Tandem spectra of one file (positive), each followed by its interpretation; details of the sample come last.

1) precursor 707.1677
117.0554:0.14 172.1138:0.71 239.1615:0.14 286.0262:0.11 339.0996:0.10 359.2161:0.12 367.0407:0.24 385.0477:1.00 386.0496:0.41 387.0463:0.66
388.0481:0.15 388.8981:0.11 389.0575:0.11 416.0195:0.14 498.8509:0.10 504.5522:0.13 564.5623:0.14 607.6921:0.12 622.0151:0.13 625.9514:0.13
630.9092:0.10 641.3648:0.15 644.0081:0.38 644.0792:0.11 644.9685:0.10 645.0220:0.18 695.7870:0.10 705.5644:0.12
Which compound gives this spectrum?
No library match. Ranked ion formulas (unconfirmed): C22H36N4O20P+ (score 0.08, explains 63%). Elutes at 8.5 min.

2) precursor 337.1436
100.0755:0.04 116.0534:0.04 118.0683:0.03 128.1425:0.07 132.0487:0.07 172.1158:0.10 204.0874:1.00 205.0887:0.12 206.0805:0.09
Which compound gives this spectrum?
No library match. Ranked ion formulas (unconfirmed): C13H25N2O6S+ (score 0.10, explains 79%). Low-mass fragments fit 128.1425 C8H18N+. Elutes at 9.1 min.

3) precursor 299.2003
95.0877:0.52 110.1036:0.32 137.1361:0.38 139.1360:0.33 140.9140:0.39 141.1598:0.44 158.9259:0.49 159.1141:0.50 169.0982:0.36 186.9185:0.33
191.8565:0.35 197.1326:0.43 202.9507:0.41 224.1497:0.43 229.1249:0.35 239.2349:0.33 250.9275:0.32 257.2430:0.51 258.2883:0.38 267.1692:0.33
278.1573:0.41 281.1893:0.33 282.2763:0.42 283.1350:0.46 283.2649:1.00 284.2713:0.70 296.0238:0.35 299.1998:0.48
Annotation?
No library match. Formula: undetermined. Neutral losses: H2O to 281.1893. Elutes at 10.7 min.

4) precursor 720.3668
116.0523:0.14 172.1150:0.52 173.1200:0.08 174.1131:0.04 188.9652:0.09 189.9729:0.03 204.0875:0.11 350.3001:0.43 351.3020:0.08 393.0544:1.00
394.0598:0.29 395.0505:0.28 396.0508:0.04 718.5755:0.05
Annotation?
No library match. Ranked ion formulas (unconfirmed): C34H58NO13S+ (score 0.13, explains 97%). Elutes at 12.0 min.

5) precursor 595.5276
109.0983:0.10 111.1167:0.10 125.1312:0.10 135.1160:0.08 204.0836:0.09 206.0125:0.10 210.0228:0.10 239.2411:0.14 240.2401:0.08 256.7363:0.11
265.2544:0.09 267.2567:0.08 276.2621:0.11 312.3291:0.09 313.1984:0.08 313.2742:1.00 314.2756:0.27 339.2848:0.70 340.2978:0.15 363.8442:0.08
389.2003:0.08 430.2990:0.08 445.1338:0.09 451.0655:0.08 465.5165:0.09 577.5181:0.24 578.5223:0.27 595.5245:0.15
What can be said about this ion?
Ion formula probably C37H71O5+. Elutes at 12.5 min.
Annotated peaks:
- 111.1167: C8H15+
- 125.1312: C9H17+
- 135.1160: C10H15+
- 265.2544: C18H33O+
- 313.1984: C17H29O5+
- 313.2742: C19H37O3+
- 339.2848: C21H39O3+
- 577.5181: C37H69O4+ (H2O lost)
- 595.5245: precursor

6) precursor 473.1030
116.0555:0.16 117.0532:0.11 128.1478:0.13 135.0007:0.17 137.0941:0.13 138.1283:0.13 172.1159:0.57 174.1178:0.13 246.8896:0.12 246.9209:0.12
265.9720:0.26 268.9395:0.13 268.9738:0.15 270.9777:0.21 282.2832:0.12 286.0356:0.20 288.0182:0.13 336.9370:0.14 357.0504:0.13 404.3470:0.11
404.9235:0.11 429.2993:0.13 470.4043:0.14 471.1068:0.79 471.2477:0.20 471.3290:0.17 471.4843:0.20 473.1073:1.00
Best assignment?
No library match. Formula: undetermined. Low-mass fragments fit 138.1283 C9H16N+, 117.0532 C5H9O3+. Elutes at 13.6 min.

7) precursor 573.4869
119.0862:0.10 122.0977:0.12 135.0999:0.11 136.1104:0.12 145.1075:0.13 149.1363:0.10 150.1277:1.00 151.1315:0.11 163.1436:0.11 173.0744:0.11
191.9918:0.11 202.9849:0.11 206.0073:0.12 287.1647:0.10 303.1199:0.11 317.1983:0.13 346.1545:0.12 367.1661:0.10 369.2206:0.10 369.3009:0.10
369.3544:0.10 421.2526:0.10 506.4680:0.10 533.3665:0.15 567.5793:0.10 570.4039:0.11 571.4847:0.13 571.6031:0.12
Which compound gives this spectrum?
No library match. Ranked ion formulas (unconfirmed): C32H65N2O6+ (score 0.09, explains 59%). Low-mass fragments fit 135.0999 C6H15O3+, 122.0977 C8H12N+. Elutes at 14.2 min.

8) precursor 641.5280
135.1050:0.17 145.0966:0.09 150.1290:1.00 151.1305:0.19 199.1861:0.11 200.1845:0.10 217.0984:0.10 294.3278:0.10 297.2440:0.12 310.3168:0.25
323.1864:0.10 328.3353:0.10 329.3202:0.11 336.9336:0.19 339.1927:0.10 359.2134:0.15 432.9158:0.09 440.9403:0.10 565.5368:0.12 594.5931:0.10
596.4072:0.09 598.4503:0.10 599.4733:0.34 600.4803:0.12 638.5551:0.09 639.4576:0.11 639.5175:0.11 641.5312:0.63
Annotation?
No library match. Formula: undetermined. Neutral losses: C3H6 to 599.4733. Low-mass fragments fit 150.1290 C10H16N+. Elutes at 14.3 min.

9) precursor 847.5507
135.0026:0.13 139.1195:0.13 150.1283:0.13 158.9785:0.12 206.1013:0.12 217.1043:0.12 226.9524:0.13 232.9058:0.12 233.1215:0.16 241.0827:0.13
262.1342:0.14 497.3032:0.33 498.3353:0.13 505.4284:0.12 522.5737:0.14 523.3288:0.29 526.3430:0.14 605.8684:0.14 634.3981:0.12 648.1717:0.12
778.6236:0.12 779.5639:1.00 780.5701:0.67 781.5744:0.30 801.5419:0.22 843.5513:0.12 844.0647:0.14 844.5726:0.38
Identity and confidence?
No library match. Formula: undetermined. Neutral losses: CH2O2 to 801.5419. Low-mass fragments fit 150.1283 C10H16N+. Elutes at 14.4 min.

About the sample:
Source: Veillonella sp. 6127
MS platform: maXis
Material: biofilm extract
Dataset: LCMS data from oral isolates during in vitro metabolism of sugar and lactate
